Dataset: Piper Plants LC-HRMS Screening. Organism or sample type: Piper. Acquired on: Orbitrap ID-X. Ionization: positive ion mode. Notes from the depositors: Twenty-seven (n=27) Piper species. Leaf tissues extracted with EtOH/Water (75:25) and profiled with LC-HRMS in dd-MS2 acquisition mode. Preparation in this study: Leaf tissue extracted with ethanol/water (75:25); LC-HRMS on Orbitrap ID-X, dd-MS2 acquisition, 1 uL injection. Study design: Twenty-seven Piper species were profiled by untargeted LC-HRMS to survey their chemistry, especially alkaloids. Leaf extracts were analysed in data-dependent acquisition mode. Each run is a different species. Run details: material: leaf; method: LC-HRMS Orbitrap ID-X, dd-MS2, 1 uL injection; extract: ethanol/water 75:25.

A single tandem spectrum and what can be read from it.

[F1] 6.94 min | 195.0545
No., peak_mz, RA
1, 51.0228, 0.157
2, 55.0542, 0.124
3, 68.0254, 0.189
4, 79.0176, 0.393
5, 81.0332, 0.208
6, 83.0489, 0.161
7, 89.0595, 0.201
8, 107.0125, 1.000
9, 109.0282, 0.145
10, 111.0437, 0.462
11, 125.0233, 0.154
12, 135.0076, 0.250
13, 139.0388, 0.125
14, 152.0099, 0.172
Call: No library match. No formula scored well. Small ions: 125.0233 C6H5O3+, 89.0595 C4H9O2+, 83.0489 C5H7O+, 79.0176 C5H3O+, 55.0542 C4H7+, 51.0228 C4H3+. Commonly read as 89.0595 (polyethylene glycol unit), though other structures fit.
